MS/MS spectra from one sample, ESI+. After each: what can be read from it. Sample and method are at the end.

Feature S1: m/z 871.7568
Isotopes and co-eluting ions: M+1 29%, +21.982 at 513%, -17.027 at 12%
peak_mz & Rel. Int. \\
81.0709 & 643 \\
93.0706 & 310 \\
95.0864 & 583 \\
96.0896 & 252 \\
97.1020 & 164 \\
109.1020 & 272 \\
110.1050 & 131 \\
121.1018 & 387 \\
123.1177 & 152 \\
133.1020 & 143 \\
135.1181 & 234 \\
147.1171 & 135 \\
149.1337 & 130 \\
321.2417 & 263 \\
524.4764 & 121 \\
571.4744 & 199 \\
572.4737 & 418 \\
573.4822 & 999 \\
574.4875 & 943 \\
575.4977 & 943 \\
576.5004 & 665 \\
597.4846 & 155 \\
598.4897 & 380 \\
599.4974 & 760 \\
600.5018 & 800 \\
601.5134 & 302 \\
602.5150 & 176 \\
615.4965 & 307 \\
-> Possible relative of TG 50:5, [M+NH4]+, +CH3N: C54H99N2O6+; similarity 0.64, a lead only. Low-mass fragments fit 149.1337 C11H17+, 135.1181 C10H15+, 133.1020 C10H13+, 123.1177 C9H15+, 121.1018 C9H13+, 109.1020 C8H13+, 97.1020 C7H13+, 95.0864 C7H11+, 93.0706 C7H9+, 81.0709 C6H9+. RT 15.8 min. Collision energy 25.

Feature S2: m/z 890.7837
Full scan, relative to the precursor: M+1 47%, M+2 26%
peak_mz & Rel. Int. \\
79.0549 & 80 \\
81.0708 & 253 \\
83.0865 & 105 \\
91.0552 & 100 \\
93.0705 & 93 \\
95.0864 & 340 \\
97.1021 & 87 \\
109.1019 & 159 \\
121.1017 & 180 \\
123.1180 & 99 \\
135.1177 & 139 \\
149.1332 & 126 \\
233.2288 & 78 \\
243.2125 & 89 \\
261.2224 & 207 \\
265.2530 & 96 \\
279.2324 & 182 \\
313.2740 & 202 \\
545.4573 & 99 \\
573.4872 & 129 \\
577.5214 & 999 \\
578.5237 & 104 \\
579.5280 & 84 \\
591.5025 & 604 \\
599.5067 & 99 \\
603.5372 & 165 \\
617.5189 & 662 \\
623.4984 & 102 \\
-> The ion is C55H104NO7+. Likely class: Glycerolipids. (p = 0.99). RT 15.8 min. Collision energy 25.
Peak assignments: 617.5189 C39H69O5+; 591.5025 C37H67O5+; 243.2125 C18H27+; 233.2288 C17H29+; 149.1332 C11H17+; 135.1177 C10H15+; 123.1180 C9H15+; 121.1017 C9H13+; 109.1019 C8H13+; 97.1021 C7H13+; 95.0864 C7H11+; 93.0705 C7H9+; 91.0552 C7H7+; 83.0865 C6H11+; 81.0708 C6H9+; 79.0549 C6H7+

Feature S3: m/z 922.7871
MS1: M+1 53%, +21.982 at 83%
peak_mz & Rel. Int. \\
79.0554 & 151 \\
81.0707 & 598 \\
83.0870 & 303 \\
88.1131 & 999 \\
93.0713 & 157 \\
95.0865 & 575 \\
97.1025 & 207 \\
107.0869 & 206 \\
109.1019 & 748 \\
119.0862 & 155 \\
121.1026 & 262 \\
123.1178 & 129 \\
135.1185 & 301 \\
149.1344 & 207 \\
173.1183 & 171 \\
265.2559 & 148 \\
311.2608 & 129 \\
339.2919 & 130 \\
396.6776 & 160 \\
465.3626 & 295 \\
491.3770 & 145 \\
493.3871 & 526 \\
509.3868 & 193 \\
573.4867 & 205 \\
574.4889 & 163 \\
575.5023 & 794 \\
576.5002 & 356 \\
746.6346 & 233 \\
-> The ion is C59H104NO6+. This scan alone may not settle the call. (p = 0.91). RT 15.8 min. Collision energy 25.
Peak assignments: 746.6346 C46H84NO6+; 574.4889 C36H64NO4+; 509.3868 C30H53O6+; 493.3871 C37H49+; 491.3770 C30H51O5+; 465.3626 C28H49O5+; 339.2919 C21H39O3+; 311.2608 C19H35O3+; 173.1183 C9H17O3+; 149.1344 C11H17+; 135.1185 C10H15+; 123.1178 C9H15+; 121.1026 C9H13+; 119.0862 C9H11+; 109.1019 C8H13+; 107.0869 C8H11+; 97.1025 C7H13+; 95.0865 C7H11+; 93.0713 C7H9+; 83.0870 C6H11+; 81.0707 C6H9+; 79.0554 C6H7+

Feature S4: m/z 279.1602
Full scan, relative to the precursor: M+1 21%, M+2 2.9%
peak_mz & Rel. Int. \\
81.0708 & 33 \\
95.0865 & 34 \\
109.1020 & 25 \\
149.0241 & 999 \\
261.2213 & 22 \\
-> Likely formula C16H22O4 ([M+H]+, ion C16H23O4+). Likely class: Benzene and substituted derivatives. (p = 0.98). RT 15.8 min. Collision energy 25.
Ranked candidates for C16H22O4 [M+H]+: Dibutyl phthalate, CCCCOC(=O)c1ccccc1C(=O)OCCCC, p=30%; Diisobutyl phthalate, CC(C)COC(=O)c1ccccc1C(=O)OCC(C)C, p=7%; MEHP, CCCCC(CC)COC(=O)c1ccccc1C(=O)O, p=5%; other, p=58%
Peak assignments: 149.0241 C8H5O3+

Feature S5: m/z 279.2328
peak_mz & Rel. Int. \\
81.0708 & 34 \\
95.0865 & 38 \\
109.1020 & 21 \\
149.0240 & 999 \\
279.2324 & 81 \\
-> The ion is C18H31O2+. This scan alone may not settle the call. Some main peaks are unassigned, so the spectrum may be mixed. The spectrum may be mixed. RT 15.8 min. Collision energy 25.

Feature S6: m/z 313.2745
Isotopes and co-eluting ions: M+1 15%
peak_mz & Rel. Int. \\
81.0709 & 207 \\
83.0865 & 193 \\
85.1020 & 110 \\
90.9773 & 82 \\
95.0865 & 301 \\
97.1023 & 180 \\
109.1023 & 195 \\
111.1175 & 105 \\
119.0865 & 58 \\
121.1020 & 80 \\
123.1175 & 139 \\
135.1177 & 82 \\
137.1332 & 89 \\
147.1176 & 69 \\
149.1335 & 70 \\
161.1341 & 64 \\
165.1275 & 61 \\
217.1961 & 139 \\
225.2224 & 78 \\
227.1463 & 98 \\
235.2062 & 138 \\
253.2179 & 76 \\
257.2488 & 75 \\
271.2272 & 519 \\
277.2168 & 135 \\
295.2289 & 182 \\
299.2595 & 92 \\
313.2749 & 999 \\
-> The ion is C19H37O3+. (p = 0.99). RT 15.8 min. Collision energy 25.
Peak assignments: 313.2749 C19H37O3+ precursor; 299.2595 C18H35O3+ (CH2 lost); 257.2488 C16H33O2+ (C3H4O lost); 253.2179 C16H29O2+ (C3H8O lost); 225.2224 C15H29O+ (C4H8O2 lost); 217.1961 C16H25+ (C3H12O3 lost); 161.1341 C12H17+; 149.1335 C11H17+; 147.1176 C11H15+; 137.1332 C10H17+; 135.1177 C10H15+; 123.1175 C9H15+; 121.1020 C9H13+; 119.0865 C9H11+; 111.1175 C8H15+; 109.1023 C8H13+; 97.1023 C7H13+; 95.0865 C7H11+; 85.1020 C6H13+; 83.0865 C6H11+; 81.0709 C6H9+

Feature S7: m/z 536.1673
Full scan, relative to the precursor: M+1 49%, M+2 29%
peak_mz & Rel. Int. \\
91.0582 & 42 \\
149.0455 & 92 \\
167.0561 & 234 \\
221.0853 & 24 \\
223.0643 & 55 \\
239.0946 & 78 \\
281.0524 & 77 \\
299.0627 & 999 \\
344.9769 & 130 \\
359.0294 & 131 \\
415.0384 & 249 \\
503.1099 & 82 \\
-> Reads as siloxane background ion. (p = 0.95). RT 15.8 min. Collision energy 25.

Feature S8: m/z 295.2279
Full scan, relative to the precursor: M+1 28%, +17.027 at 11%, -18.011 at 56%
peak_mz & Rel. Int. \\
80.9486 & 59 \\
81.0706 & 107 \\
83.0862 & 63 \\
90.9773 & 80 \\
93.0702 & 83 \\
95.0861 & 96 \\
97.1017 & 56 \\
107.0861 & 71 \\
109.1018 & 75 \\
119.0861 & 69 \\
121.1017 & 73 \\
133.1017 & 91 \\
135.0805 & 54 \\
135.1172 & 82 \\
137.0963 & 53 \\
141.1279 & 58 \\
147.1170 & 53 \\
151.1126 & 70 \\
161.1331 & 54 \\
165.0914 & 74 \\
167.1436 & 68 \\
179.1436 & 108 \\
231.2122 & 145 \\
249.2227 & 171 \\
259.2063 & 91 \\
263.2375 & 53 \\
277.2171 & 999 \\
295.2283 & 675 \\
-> Likely formula C18H30O3 ([M+H]+, ion C18H31O3+). RT 15.8 min. Collision energy 25.

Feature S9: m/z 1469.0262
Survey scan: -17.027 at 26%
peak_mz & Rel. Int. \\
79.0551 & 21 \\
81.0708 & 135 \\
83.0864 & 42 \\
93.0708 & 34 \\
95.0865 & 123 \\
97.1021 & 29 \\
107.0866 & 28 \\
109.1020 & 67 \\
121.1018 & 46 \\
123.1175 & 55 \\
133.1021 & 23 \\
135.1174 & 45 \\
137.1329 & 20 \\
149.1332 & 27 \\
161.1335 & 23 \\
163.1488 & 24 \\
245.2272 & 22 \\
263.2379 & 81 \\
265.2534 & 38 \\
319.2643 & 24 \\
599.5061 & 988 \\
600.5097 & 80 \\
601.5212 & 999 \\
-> The ion is C81H148NO17P2+. Some main peaks are unassigned, so the spectrum may be mixed. RT 15.8 min. Collision energy 25.

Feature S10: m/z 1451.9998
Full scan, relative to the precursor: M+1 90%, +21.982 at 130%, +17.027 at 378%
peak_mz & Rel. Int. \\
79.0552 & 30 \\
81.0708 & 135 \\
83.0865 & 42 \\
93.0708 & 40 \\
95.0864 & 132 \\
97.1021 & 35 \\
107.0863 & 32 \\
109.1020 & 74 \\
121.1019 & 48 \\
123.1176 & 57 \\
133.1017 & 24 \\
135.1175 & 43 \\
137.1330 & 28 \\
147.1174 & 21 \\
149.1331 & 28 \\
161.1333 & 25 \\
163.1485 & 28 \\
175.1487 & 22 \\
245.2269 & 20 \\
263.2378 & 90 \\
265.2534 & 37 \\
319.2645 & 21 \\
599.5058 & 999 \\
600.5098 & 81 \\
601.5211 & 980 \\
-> The ion is C81H145O17P2+. Some main peaks are unassigned, so the spectrum may be mixed. RT 15.8 min. Collision energy 25.

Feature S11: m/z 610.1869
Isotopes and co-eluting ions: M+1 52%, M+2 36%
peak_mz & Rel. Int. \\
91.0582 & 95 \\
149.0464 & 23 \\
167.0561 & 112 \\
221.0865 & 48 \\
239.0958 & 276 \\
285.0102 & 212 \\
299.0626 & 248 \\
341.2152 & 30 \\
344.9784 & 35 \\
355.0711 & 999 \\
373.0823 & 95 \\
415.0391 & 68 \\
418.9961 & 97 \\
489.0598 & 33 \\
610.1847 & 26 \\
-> Reads as siloxane background ion. (p = 0.95). RT 15.8 min. Collision energy 25.

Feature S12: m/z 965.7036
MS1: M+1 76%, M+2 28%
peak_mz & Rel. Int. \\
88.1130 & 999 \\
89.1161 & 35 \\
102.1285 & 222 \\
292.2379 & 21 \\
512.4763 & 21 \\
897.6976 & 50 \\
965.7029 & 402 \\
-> The ion is C61H98KO6+. Another ion of the same compound would help confirm this. Some main peaks are unassigned, so the spectrum may be mixed. RT 15.9 min. Collision energy 25.

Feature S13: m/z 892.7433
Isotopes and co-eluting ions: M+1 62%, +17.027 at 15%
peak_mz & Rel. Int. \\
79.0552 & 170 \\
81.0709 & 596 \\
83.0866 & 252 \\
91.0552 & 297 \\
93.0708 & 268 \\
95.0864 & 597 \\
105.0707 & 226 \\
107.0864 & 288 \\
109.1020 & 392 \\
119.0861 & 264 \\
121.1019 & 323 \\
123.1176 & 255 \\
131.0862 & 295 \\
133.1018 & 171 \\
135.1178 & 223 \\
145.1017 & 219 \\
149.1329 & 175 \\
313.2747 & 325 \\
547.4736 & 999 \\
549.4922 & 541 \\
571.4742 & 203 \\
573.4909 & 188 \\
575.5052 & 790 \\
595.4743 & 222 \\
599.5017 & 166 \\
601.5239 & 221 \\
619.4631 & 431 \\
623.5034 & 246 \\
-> The ion is C57H98NO6+. Likely class: Glycerolipids. This scan alone may not settle the call. (p = 0.96). RT 15.9 min. Collision energy 25.
Peak assignments: 619.4631 C40H61NO4+•; 601.5239 C39H69O4+; 573.4909 C37H65O4+; 549.4922 C35H65O4+; 149.1329 C11H17+; 145.1017 C11H13+; 135.1178 C10H15+; 133.1018 C10H13+; 131.0862 C10H11+; 123.1176 C9H15+; 121.1019 C9H13+; 119.0861 C9H11+; 109.1020 C8H13+; 107.0864 C8H11+; 105.0707 C8H9+; 95.0864 C7H11+; 93.0708 C7H9+; 91.0552 C7H7+; 83.0866 C6H11+; 81.0709 C6H9+; 79.0552 C6H7+

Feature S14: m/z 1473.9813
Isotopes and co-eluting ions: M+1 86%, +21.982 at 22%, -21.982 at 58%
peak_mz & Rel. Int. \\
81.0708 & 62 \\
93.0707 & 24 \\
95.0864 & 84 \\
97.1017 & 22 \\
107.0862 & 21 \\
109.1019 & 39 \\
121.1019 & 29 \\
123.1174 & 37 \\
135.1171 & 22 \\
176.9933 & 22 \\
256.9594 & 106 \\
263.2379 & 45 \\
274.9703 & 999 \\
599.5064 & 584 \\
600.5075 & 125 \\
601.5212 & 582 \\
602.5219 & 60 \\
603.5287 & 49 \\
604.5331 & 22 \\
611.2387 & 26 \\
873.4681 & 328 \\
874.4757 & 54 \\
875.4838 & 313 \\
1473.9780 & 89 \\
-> The ion is C81H144NaO17P2+. Another ion of the same compound would help confirm this. Some main peaks are unassigned, so the spectrum may be mixed. RT 15.9 min. Collision energy 25.

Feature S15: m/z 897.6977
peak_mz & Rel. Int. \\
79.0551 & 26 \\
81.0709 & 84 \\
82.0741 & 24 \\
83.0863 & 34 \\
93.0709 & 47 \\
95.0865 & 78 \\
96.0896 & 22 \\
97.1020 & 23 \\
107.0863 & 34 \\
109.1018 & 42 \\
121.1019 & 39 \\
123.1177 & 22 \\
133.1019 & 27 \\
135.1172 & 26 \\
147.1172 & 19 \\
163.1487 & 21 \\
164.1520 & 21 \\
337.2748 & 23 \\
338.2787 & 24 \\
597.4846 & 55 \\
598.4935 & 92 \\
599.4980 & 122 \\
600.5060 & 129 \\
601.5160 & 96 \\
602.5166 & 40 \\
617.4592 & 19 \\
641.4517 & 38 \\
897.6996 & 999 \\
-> Tentative composition C57H94NaO6+. This scan alone may not settle the call. The spectrum may be mixed. RT 15.9 min. Collision energy 25.

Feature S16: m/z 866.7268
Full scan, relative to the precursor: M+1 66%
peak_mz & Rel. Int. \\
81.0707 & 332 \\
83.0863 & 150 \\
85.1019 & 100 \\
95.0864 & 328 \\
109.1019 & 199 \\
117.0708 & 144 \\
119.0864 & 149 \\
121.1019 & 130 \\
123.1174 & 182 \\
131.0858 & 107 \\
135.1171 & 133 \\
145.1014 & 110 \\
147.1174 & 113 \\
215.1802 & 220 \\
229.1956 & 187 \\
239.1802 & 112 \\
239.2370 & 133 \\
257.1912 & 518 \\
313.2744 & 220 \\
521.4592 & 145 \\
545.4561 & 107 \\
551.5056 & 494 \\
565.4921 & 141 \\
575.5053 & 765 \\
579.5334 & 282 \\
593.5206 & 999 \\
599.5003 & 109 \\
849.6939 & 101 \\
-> Likely formula C55H92O6 ([M+NH4]+, ion C55H96NO6+). Likely class: Glycerolipids. (p = 0.92). RT 15.9 min. Collision energy 25.
Peak assignments: 593.5206 C37H69O5+; 565.4921 C38H63NO2+•; 521.4592 C33H61O4+; 257.1912 C18H25O+; 215.1802 C16H23+; 147.1174 C11H15+; 145.1014 C11H13+; 135.1171 C10H15+; 131.0858 C10H11+; 123.1174 C9H15+; 121.1019 C9H13+; 119.0864 C9H11+; 117.0708 C9H9+; 109.1019 C8H13+; 95.0864 C7H11+; 85.1019 C6H13+; 83.0863 C6H11+; 81.0707 C6H9+

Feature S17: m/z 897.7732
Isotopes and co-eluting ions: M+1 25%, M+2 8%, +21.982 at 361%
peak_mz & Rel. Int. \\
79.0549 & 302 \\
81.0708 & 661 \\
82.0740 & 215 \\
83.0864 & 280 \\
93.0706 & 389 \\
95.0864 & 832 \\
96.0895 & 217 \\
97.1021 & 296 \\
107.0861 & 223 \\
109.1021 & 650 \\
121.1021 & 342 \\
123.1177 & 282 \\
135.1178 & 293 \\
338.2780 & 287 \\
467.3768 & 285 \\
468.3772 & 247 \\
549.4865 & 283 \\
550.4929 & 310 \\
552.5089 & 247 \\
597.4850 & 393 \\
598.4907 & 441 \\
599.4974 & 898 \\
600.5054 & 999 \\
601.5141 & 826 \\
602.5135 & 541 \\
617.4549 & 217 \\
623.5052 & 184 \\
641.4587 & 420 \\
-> The ion is C57H102NO6+. Likely class: Glycerolipids. What was isolated is the M+1 isotope of that ion. (p = 0.94). RT 15.9 min. Collision energy 25.

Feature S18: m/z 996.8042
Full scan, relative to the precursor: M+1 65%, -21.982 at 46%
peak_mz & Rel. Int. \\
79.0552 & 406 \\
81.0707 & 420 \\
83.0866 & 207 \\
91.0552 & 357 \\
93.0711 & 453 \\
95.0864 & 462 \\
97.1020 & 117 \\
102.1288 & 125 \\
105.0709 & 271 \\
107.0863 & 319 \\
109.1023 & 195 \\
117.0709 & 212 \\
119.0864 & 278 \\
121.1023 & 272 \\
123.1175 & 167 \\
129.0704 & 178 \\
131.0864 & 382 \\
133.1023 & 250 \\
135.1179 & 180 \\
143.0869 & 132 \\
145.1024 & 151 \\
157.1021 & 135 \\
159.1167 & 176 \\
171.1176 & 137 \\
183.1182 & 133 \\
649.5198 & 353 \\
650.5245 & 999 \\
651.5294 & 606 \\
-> The ion is C65H106NO6+. Likely class: Glycerolipids. This scan alone may not settle the call. (p = 0.96). RT 15.9 min. Collision energy 25.
Peak assignments: 651.5294 C42H69NO4+•; 183.1182 C14H15+; 171.1176 C13H15+; 157.1021 C12H13+; 145.1024 C11H13+; 143.0869 C11H11+; 135.1179 C10H15+; 133.1023 C10H13+; 131.0864 C10H11+; 129.0704 C10H9+; 123.1175 C9H15+; 121.1023 C9H13+; 119.0864 C9H11+; 117.0709 C9H9+; 109.1023 C8H13+; 107.0863 C8H11+; 105.0709 C8H9+; 97.1020 C7H13+; 95.0864 C7H11+; 93.0711 C7H9+; 91.0552 C7H7+; 83.0866 C6H11+; 81.0707 C6H9+; 79.0552 C6H7+

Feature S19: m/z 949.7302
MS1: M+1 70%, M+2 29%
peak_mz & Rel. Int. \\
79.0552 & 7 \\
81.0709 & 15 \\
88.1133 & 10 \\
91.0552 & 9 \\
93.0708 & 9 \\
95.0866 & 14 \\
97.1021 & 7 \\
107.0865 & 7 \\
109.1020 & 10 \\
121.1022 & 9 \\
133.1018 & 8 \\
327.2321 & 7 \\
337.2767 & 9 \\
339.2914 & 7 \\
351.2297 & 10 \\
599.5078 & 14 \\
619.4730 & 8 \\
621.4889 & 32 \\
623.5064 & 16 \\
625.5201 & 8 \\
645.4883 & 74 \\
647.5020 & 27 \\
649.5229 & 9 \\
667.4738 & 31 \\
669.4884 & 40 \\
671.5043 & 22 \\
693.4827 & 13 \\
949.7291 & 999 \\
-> Tentative composition C61H98NaO6+. RT 15.9 min. Collision energy 25.
Peak assignments: 949.7291 C61H98NaO6+ precursor; 671.5043 C43H68NaO4+; 669.4884 C43H66NaO4+; 667.4738 C43H64NaO4+; 645.4883 C41H66NaO4+; 625.5201 C39H70NaO4+; 621.4889 C39H66NaO4+; 619.4730 C39H64NaO4+; 339.2914 C21H39O3+; 337.2767 C21H37O3+; 327.2321 C20H32NaO2+; 133.1018 C10H13+; 121.1022 C9H13+; 109.1020 C8H13+; 107.0865 C8H11+; 97.1021 C7H13+; 95.0866 C7H11+; 93.0708 C7H9+; 91.0552 C7H7+; 81.0709 C6H9+; 79.0552 C6H7+

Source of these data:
Source: Mus musculus
Mass spectrometer: Thermo Q Exactive Plus Orbitrap
Material: liver
Time: 16 weeks
Method: positive mode, reversed phase C18
Genotype: wild type
Treatment: high-fat diet
Sample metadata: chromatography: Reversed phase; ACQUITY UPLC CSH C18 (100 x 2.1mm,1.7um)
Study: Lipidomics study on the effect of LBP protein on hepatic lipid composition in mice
